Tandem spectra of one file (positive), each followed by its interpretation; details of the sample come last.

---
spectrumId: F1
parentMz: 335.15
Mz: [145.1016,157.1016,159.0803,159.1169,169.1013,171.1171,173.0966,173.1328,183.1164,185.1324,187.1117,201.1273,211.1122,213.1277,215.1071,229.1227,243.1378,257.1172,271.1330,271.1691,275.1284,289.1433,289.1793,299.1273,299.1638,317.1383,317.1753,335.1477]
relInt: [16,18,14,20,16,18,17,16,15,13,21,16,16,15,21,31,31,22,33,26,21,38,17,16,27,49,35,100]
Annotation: Small ions: 173.1328 C13H17+, 171.1171 C13H15+, 169.1013 C13H13+, 159.1169 C12H15+. No formula scored well. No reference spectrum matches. Elutes at 6.3 min.

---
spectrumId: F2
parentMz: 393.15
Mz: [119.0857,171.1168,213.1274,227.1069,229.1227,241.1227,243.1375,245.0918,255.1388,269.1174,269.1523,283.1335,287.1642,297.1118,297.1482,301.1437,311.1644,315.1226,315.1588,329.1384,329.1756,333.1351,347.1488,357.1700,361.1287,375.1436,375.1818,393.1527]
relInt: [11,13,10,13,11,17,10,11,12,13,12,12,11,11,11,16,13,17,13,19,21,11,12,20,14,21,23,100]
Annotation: Reads as calcium adduct ion (CaC15H31NO6S+). Elutes at 6.3 min.

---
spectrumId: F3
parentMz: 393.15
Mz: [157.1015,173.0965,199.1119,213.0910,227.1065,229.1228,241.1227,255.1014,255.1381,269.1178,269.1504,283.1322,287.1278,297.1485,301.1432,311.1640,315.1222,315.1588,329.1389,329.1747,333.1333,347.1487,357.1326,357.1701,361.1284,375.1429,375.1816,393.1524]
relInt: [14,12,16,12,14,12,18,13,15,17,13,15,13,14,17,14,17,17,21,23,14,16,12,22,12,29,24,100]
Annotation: Reads as calcium adduct ion (CaC15H31NO6S+). Elutes at 6.2 min.

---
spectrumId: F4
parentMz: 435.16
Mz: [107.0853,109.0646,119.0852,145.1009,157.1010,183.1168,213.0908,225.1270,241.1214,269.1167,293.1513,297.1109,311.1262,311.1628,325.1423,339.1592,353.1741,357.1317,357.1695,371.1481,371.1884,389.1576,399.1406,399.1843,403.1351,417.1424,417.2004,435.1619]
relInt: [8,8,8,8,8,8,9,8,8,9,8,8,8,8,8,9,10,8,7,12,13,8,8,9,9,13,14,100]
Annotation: Reads as metal adduct ion. Elutes at 6.1 min.

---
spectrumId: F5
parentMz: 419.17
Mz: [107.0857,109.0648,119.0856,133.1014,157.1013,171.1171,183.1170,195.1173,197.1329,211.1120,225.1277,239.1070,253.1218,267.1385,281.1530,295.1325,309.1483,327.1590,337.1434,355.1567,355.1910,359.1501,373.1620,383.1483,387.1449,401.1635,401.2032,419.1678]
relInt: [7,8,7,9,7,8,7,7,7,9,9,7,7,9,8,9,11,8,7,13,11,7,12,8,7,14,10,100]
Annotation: Reads as metal adduct ion. Elutes at 6.3 min.

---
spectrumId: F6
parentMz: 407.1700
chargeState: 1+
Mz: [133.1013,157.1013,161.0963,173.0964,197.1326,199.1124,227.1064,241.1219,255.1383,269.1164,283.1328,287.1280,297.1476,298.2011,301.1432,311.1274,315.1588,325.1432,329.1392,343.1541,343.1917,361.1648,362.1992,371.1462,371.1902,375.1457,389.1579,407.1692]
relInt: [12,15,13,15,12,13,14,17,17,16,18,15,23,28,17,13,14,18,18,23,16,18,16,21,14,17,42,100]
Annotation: No formula scored well. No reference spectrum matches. Elutes at 6.2 min.

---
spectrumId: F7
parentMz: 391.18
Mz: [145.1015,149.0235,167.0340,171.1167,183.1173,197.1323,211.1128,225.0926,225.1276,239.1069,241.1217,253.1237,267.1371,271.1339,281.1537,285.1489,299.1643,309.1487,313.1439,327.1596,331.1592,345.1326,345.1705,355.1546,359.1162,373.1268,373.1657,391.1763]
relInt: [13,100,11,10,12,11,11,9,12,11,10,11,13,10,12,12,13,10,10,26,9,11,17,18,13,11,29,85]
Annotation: Small ions: 171.1167 C13H15+. No formula scored well. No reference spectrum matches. Elutes at 6.1 min.

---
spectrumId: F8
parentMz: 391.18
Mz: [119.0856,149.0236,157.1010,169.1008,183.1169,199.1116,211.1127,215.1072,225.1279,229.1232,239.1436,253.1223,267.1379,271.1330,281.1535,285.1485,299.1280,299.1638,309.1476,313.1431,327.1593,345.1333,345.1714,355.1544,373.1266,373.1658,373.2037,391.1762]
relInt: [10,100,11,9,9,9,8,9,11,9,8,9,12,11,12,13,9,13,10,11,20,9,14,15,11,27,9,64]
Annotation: Small ions: 119.0856 C9H11+. No formula scored well. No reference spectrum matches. Elutes at 6.0 min.

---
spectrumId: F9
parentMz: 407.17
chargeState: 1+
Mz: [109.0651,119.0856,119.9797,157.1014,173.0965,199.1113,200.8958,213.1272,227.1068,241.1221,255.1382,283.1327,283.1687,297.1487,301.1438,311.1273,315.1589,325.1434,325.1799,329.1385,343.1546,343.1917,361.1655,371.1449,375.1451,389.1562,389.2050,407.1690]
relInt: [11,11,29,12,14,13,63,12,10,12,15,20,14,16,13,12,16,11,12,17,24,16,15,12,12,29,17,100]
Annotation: Small ions: 119.0856 C9H11+, 109.0651 C7H9O+. No formula scored well. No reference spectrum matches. Elutes at 6.4 min.

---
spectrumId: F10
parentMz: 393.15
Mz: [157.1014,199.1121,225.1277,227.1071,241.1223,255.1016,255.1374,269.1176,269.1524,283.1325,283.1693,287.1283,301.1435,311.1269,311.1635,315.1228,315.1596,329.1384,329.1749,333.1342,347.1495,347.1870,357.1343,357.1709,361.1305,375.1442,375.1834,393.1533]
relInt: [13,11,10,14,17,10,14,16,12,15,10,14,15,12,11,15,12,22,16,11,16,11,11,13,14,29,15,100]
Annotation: Reads as calcium adduct ion (CaC15H31NO6S+). Elutes at 6.0 min.

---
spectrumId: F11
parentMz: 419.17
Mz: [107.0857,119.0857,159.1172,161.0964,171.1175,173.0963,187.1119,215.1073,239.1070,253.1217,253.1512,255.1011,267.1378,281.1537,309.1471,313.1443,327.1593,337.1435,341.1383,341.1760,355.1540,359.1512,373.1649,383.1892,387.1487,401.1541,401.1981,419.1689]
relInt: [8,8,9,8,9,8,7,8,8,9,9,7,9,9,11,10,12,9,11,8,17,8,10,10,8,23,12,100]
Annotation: Reads as metal adduct ion. Elutes at 6.1 min.

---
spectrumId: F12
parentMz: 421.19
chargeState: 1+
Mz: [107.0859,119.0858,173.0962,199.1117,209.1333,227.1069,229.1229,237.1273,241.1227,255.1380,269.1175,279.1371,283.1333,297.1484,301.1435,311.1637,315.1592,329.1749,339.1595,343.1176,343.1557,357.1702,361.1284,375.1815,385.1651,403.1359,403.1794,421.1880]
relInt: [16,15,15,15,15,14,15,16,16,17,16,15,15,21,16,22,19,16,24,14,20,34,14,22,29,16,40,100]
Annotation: Reads as calcium adduct ion (CaC18H36NO5Cl+). Elutes at 6.3 min.

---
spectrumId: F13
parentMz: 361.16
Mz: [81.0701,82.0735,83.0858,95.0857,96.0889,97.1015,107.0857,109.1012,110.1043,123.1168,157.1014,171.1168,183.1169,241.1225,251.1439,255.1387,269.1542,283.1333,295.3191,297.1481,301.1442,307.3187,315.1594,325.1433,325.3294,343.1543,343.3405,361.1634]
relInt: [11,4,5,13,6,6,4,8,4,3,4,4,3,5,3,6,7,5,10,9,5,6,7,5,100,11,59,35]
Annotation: Small ions: 109.1012 C8H13+, 97.1015 C7H13+, 95.0857 C7H11+, 81.0701 C6H9+. No formula scored well. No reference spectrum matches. Elutes at 6.4 min.

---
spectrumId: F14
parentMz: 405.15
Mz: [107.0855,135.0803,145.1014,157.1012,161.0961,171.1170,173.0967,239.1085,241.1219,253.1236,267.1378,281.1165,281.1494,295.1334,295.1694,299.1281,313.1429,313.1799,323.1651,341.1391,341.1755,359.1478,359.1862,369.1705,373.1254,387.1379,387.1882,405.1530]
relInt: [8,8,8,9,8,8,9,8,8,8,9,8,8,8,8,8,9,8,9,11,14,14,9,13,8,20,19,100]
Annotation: Reads as metal adduct ion. Elutes at 6.0 min.

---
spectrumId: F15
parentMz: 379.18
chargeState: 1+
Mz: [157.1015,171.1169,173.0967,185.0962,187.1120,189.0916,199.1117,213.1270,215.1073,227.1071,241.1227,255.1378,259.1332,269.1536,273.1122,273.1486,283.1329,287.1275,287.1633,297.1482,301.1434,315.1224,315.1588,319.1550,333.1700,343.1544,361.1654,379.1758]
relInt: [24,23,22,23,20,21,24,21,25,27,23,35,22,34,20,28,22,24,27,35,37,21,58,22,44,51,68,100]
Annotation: Reads as calcium adduct ion (CaC16H34NO4Cl+). Elutes at 6.1 min.

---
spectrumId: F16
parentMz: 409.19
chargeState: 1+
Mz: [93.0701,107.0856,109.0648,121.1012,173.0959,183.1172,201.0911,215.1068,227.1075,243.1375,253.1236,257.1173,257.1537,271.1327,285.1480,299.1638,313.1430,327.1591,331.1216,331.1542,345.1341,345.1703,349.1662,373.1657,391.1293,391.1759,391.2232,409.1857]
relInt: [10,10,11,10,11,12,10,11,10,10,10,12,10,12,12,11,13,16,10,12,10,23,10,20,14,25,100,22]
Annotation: Reads as metal adduct ion. Elutes at 6.0 min.

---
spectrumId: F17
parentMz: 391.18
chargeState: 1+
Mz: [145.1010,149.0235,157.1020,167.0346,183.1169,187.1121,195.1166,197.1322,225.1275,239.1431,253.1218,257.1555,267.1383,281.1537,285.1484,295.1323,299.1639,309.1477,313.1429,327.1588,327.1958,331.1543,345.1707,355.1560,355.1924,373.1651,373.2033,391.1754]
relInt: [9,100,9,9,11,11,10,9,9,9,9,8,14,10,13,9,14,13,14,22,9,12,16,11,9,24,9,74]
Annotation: Reads as calcium adduct ion (CaC17H34NO4Cl+). Elutes at 6.4 min.

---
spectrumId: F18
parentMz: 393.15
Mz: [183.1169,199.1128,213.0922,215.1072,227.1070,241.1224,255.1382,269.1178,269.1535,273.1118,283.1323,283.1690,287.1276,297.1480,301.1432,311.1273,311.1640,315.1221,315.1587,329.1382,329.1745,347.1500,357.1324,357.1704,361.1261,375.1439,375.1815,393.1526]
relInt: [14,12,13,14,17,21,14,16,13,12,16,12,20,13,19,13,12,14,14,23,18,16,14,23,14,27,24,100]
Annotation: Reads as calcium adduct ion (CaC15H31NO6S+). Elutes at 6.1 min.

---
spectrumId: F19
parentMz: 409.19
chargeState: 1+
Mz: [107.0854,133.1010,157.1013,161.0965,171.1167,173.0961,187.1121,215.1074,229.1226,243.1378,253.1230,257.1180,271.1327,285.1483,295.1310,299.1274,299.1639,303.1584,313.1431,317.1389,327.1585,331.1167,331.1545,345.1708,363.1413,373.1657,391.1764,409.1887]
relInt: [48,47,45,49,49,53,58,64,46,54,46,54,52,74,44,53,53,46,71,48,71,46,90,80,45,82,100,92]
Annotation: Reads as calcium adduct ion (CaC17H36NO5Cl+). This scan alone may not settle the call. Elutes at 6.3 min.

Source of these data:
Source given for the study: environmental samples
Mass spectrometer: Q Exactive
Material: seawater dissolved organic matter
Extract: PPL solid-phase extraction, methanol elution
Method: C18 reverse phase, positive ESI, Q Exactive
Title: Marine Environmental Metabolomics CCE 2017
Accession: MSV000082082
